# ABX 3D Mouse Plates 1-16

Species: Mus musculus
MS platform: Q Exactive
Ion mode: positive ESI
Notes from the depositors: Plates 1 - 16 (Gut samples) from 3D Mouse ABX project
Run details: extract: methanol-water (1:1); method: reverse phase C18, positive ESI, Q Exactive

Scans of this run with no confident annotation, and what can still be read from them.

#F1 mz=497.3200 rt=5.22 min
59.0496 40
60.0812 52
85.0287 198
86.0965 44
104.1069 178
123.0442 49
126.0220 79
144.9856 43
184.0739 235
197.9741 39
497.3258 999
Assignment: Low-mass fragments fit 123.0442 C7H7O2+, 104.1069 C5H14NO+, 86.0965 C5H12N+, 85.0287 C4H5O2+, 60.0812 C3H10N+, 59.0496 C3H7O+. Often a marker: 104.1069 (choline), 85.0287 (the acylcarnitine marker); isomers are possible. Formula: undetermined. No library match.

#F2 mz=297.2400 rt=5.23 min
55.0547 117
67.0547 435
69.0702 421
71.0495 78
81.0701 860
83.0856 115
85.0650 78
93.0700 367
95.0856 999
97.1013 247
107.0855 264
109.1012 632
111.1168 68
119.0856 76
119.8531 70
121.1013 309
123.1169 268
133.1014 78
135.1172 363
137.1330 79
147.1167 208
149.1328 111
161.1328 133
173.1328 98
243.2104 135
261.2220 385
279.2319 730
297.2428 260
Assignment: Low-mass fragments fit 97.1013 C7H13+, 95.0856 C7H11+, 93.0700 C7H9+, 85.0650 C5H9O+, 83.0856 C6H11+, 81.0701 C6H9+, 71.0495 C4H7O+, 69.0702 C5H9+, 67.0547 C5H7+, 55.0547 C4H7+. Formula: undetermined. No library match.

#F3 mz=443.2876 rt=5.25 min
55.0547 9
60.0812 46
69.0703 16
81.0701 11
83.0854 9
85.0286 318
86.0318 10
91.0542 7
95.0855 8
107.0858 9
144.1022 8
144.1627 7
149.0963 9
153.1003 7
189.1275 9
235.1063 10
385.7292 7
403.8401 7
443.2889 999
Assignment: Low-mass fragments fit 85.0286 C4H5O2+, 69.0703 C5H9+, 60.0812 C3H10N+. Often a marker: 85.0286 (the acylcarnitine marker); isomers are possible. Candidate ion formulas, none certain: C19H44N2O7P+ (81% of fragment height). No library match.

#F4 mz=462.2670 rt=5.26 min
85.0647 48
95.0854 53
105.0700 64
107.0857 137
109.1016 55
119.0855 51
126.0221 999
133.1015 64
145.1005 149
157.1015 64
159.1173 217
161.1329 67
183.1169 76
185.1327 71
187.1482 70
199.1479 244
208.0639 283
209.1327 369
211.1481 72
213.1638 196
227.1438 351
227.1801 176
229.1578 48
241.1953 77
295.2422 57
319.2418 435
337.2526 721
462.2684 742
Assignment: Tentative composition C26H40NO4S+.
Annotated peaks: m/z 462.2684 precursor | m/z 337.2526 C24H33O+ | m/z 319.2418 C24H31+ | m/z 295.2422 C22H31+ | m/z 241.1953 C18H25+ | m/z 227.1801 C17H23+ | m/z 227.1438 C16H19O+ | m/z 213.1638 C16H21+ | m/z 211.1481 C16H19+ | m/z 209.1327 C16H17+ | m/z 208.0639 C7H14NO4S+ | m/z 199.1479 C15H19+ | m/z 187.1482 C14H19+ | m/z 185.1327 C14H17+ | m/z 183.1169 C14H15+ | m/z 161.1329 C12H17+ | m/z 159.1173 C12H15+ | m/z 157.1015 C12H13+ | m/z 145.1005 C11H13+ | m/z 133.1015 C10H13+ | m/z 126.0221 C2H8NO3S+ | m/z 119.0855 C9H11+ | m/z 109.1016 C8H13+ | m/z 107.0857 C8H11+ | m/z 105.0700 C8H9+ | m/z 95.0854 C7H11+ | m/z 85.0647 C5H9O+

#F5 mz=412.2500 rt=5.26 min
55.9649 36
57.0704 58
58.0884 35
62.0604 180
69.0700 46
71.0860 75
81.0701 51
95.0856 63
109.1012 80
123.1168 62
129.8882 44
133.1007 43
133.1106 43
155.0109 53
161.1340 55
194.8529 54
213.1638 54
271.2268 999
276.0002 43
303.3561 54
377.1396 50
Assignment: Low-mass fragments fit 123.1168 C9H15+, 109.1012 C8H13+, 95.0856 C7H11+, 81.0701 C6H9+, 71.0860 C5H11+, 62.0604 C2H8NO+, 57.0704 C4H9+. Candidate ion formulas, none certain: C25H34NO4+ (68% of fragment height). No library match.

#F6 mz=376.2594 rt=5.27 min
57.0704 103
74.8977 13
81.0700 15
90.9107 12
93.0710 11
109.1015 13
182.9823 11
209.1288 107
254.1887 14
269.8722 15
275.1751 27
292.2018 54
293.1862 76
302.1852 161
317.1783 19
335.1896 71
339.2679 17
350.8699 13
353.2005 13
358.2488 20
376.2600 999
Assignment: Composition C21H34N3O3+; not identified further.
Annotated peaks: m/z 376.2600 precursor | m/z 358.2488 C21H32N3O2+ (H2O lost) | m/z 293.1862 C16H25N2O3+ (C5H9N lost) | m/z 292.2018 C16H26N3O2+ (C5H8O lost) | m/z 275.1751 C16H23N2O2+ | m/z 209.1288 C11H17N2O2+ | m/z 109.1015 C8H13+ | m/z 81.0700 C6H9+ | m/z 57.0704 C4H9+

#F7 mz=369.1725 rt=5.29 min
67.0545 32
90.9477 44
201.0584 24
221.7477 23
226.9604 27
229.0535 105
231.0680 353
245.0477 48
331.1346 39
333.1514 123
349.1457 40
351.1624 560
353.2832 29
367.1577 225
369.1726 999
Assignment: Probably not a sample metabolite as such: iron adduct ion, FeC18H33O4+.

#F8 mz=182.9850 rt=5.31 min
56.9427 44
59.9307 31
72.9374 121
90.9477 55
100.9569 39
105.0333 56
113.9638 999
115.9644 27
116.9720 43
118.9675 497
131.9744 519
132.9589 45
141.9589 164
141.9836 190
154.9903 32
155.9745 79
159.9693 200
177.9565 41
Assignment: Reads as inorganic or metal-containing ion.

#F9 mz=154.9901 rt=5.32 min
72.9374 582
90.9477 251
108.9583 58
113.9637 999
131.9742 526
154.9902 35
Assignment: Reads as inorganic or metal-containing ion.

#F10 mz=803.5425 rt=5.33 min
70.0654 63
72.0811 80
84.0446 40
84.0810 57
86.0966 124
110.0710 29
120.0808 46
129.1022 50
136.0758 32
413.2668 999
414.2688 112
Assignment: Low-mass fragments fit 86.0966 C5H12N+, 84.0810 C5H10N+, 72.0811 C4H10N+, 70.0654 C4H8N+. Formula: undetermined. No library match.

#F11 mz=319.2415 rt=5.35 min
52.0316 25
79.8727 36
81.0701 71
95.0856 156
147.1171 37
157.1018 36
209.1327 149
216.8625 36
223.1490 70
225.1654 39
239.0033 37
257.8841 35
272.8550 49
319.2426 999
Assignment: Tentative composition C24H31+. This scan alone may not settle the call.
Annotated peaks: m/z 319.2426 precursor | m/z 223.1490 C17H19+ (C7H12 lost) | m/z 209.1327 C16H17+ | m/z 157.1018 C12H13+ | m/z 147.1171 C11H15+ | m/z 95.0856 C7H11+ | m/z 81.0701 C6H9+

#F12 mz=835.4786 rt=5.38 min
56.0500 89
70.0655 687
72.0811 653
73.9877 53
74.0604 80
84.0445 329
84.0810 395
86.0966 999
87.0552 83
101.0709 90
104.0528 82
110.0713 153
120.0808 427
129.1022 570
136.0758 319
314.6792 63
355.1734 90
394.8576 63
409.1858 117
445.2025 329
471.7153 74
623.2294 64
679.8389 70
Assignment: Low-mass fragments fit 136.0758 C8H10NO+, 120.0808 C8H10N+, 110.0713 C5H8N3+, 101.0709 C4H9N2O+, 87.0552 C3H7N2O+, 86.0966 C5H12N+, 84.0810 C5H10N+, 84.0445 C4H6NO+, 74.0604 C3H8NO+, 72.0811 C4H10N+, 70.0655 C4H8N+, 56.0500 C3H6N+. Often a marker: 136.0758 (tyrosine immonium), 120.0808 (phenylalanine immonium), 110.0713 (histidine immonium); isomers are possible. Formula: undetermined. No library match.

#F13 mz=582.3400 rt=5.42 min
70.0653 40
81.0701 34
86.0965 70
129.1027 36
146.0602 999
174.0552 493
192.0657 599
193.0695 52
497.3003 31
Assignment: Tentative composition C34H48NO7+.
Annotated peaks: m/z 192.0657 C10H10NO3+ | m/z 174.0552 C10H8NO2+ | m/z 146.0602 C9H8NO+ | m/z 86.0965 C5H12N+

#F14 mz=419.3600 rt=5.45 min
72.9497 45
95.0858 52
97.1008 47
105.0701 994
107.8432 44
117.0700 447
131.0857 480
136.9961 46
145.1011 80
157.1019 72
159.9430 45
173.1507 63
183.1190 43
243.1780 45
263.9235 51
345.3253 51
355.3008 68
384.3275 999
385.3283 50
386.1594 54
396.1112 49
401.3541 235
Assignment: Low-mass fragments fit 157.1019 C12H13+, 145.1011 C11H13+, 131.0857 C10H11+, 117.0700 C9H9+, 105.0701 C8H9+, 95.0858 C7H11+. Formula: undetermined. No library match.

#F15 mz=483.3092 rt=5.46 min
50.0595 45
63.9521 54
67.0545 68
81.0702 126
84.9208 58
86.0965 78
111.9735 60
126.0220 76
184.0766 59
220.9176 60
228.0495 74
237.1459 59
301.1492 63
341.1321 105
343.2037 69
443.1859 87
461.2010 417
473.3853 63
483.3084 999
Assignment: Low-mass fragments fit 86.0965 C5H12N+, 81.0702 C6H9+, 67.0545 C5H7+. Often a marker: 86.0965 (leucine or isoleucine immonium); isomers are possible. Formula: undetermined. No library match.

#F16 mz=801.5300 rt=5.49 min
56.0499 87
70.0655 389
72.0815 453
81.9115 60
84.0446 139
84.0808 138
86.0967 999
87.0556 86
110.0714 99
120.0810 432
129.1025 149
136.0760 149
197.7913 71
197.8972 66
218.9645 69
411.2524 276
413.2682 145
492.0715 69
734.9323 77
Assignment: Low-mass fragments fit 136.0760 C8H10NO+, 129.1025 C6H13N2O+, 120.0810 C8H10N+, 110.0714 C5H8N3+, 87.0556 C3H7N2O+, 86.0967 C5H12N+, 84.0808 C5H10N+, 84.0446 C4H6NO+, 72.0815 C4H10N+, 70.0655 C4H8N+, 56.0499 C3H6N+. Often a marker: 120.0810 (phenylalanine immonium), 86.0967 (leucine or isoleucine immonium), 70.0655 (proline immonium); isomers are possible. Formula: undetermined. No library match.

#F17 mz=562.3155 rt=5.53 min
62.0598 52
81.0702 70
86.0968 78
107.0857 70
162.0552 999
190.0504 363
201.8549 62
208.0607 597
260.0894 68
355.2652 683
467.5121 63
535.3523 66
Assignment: Low-mass fragments fit 107.0857 C8H11+, 86.0968 C5H12N+, 81.0702 C6H9+, 62.0598 C2H8NO+. Candidate ion formulas, none certain: C34H44NO6+ (81% of fragment height); C27H49NO9P+ (86% of fragment height). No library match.

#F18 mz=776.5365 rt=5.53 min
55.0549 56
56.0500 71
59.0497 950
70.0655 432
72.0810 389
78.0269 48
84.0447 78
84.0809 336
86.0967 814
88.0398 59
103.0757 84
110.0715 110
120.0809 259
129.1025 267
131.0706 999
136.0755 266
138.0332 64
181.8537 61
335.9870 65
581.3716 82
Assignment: Low-mass fragments fit 131.0706 C6H11O3+, 129.1025 C6H13N2O+, 120.0809 C8H10N+, 110.0715 C5H8N3+, 103.0757 C5H11O2+, 88.0398 C3H6NO2+, 86.0967 C5H12N+, 84.0809 C5H10N+, 84.0447 C4H6NO+, 72.0810 C4H10N+, 70.0655 C4H8N+, 59.0497 C3H7O+, 56.0500 C3H6N+, 55.0549 C4H7+. Often a marker: 120.0809 (phenylalanine immonium), 86.0967 (leucine or isoleucine immonium), 84.0809 (lysine or pipecolate immonium); isomers are possible. Formula: undetermined. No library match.

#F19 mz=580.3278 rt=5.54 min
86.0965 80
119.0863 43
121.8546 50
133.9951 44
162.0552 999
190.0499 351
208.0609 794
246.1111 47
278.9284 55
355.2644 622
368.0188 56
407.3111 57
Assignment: Candidate ion formulas, none certain: C34H46NO7+ (78% of fragment height). If C34H46NO7+: fragment formulas: 355.2644 C24H35O2+, 208.0609 C10H10NO4+, 190.0499 C10H8NO3+, 162.0552 C9H8NO2+, 119.0863 C9H11+, 86.0965 C5H12N+. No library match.
